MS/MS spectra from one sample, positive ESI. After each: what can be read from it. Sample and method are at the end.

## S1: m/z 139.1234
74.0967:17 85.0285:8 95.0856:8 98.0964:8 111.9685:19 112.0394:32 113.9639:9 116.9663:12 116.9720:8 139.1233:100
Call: Best ion formula, uncertain: C8H15N2+. The call may need more than this one scan. tR 164 s.

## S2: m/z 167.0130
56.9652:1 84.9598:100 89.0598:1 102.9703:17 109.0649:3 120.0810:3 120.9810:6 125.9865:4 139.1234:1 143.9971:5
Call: Likely inorganic or metal-containing ion. tR 166 s.

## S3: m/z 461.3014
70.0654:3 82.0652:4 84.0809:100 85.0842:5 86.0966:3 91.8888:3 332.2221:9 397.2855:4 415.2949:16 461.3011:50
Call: Small ions: 84.0809 C5H10N+. Commonly read as 84.0809 (lysine or pipecolate immonium), though other structures fit. Tentative formulas, best first: C26H41N2O5+ 0.78. The first would be C26H40N2O5 as [M+H]+. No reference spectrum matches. tR 166 s.

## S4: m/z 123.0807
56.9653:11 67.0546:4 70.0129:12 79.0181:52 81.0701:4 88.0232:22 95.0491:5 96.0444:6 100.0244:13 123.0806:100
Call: Likely formula C8H10O ([M+H]+, ion C8H11O+). tR 170 s.

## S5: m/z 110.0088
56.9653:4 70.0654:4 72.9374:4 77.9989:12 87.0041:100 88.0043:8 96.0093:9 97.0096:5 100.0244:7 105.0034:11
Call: Probably not a sample metabolite as such: magnesium adduct ion, MgC3H4NO2+. tR 171 s.

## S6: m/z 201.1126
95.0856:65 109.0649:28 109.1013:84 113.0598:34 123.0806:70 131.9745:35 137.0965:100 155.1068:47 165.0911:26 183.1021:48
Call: Losses from the precursor: H2O to 183.1021, 2 H2O to 165.0911, CH2O2 to 155.1068, CH2O2 + H2O to 137.0965. Likely formula C10H16O4 ([M+H]+, ion C10H17O4+). tR 172 s.

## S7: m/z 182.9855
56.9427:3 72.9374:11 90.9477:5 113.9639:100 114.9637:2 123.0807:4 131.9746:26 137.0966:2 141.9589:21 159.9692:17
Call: Likely inorganic or metal-containing ion. tR 172 s.

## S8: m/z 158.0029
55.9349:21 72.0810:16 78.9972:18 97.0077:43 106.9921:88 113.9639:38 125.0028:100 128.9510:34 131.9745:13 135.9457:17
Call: Formula: undetermined. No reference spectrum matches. tR 172 s.

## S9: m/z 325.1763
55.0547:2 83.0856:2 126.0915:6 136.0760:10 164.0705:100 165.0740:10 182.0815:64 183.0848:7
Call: Best ion formula, uncertain: C16H25N2O5+. The call may need more than this one scan. tR 173 s.

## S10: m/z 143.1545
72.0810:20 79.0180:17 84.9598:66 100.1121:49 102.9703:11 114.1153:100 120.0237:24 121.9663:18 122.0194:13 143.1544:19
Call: Main product ions: 100.1121 C6H14N+, 72.0810 C4H10N+. Likely formula C8H18N2 ([M+H]+, ion C8H19N2+). tR 175 s.

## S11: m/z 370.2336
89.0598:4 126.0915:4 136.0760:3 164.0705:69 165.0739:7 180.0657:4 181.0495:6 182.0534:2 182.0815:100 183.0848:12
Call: Best ion formula, uncertain: C18H32N3O5+. tR 176 s.

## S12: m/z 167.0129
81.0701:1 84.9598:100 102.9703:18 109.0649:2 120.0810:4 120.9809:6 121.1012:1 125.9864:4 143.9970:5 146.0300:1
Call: Likely inorganic or metal-containing ion. tR 177 s.

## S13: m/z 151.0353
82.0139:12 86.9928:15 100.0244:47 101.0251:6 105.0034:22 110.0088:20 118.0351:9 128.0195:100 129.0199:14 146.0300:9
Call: Probably not a sample metabolite as such: magnesium adduct ion, MgC5H7N2O2+. tR 177 s.

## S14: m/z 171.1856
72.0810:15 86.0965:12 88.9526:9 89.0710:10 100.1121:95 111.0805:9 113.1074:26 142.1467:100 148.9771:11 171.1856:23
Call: Likely formula C10H22N2 ([M+H]+, ion C10H23N2+). tR 179 s.
Possible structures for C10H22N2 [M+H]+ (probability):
- N,N,N',N'-tetraethylethene-1,2-diamine, CCN(C=CN(CC)CC)CC 15%
- something else 85%

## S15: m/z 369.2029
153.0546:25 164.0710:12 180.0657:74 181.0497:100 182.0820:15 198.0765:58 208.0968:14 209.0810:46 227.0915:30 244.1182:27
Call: Small ions: 153.0546 C8H9O3+. Formula: undetermined. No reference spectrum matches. tR 180 s.

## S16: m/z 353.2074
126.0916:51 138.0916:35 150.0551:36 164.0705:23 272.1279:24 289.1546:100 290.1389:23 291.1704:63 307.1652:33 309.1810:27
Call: Losses from the precursor: C2H6O to 307.1652. Best ion formula, uncertain: C18H29N2O5+. Another ion of the same compound would help confirm this. tR 181 s.

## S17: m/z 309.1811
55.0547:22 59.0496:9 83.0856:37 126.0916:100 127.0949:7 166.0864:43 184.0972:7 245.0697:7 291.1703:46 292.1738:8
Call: Losses from the precursor: H2O to 291.1703. Best ion formula, uncertain: C16H25N2O4+. This scan alone may not settle the call. tR 184 s.

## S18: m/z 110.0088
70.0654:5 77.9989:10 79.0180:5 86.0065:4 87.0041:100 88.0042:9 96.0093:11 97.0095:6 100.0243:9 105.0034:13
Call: Probably not a sample metabolite as such: magnesium adduct ion, MgC3H4NO2+. tR 185 s.

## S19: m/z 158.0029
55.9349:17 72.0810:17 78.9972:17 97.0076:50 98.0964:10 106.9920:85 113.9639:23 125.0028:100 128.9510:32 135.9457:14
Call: Formula: undetermined. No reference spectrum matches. tR 186 s.

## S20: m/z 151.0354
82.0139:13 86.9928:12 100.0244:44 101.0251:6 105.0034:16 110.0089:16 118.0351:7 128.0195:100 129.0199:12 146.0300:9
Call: Probably not a sample metabolite as such: magnesium adduct ion, MgC5H7N2O2+. tR 188 s.

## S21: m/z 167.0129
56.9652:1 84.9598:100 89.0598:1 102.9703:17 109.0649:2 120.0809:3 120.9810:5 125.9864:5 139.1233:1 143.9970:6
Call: Likely inorganic or metal-containing ion. tR 188 s.

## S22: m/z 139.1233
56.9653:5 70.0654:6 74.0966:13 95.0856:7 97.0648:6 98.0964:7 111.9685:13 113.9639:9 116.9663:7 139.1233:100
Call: Best ion formula, uncertain: C8H15N2+. The call may need more than this one scan. tR 189 s.

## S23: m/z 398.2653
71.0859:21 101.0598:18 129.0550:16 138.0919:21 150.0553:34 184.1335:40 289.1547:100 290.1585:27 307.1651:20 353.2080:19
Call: Losses from the precursor: C2H7N to 353.2080. Small ions: 138.0919 C8H12NO+, 129.0550 C6H9O3+, 101.0598 C5H9O2+, 71.0859 C5H11+. Formula: undetermined. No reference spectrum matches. tR 192 s.

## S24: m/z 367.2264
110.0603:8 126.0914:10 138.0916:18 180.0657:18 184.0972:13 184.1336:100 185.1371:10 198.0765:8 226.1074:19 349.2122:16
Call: Small ions: 138.0916 C8H12NO+, 126.0914 C7H12NO+, 110.0603 C6H8NO+. Formula: undetermined. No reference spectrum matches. tR 193 s.

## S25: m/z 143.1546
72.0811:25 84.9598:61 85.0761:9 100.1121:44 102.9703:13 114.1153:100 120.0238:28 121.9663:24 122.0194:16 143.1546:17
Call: Likely formula C8H18N2 ([M+H]+, ion C8H19N2+). tR 197 s.

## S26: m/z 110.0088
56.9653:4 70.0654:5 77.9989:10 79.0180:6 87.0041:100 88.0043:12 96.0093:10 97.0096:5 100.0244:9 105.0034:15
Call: Probably not a sample metabolite as such: magnesium adduct ion, MgC3H4NO2+. tR 198 s.

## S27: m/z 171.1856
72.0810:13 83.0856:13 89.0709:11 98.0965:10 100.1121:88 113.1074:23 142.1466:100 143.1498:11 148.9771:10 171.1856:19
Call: Likely formula C10H22N2 ([M+H]+, ion C10H23N2+). tR 202 s.
Possible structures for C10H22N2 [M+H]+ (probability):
- N,N,N',N'-tetraethylethene-1,2-diamine, CCN(C=CN(CC)CC)CC 15%
- something else 85%

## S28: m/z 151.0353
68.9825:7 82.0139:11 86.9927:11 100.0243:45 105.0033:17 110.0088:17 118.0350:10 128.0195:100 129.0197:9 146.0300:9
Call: Probably not a sample metabolite as such: magnesium adduct ion, MgC5H7N2O2+. tR 202 s.

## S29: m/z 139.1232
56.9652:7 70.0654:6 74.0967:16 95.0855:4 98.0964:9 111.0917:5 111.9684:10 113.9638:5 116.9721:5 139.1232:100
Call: Losses from the precursor: C2H4 to 111.0917. Best ion formula, uncertain: C8H15N2+. The call may need more than this one scan. tR 205 s.

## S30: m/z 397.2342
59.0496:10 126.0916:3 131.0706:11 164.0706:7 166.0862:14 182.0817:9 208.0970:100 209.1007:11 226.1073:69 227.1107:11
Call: Small ions: 131.0706 C6H11O3+, 59.0496 C3H7O+. Formula: undetermined. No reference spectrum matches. tR 207 s.
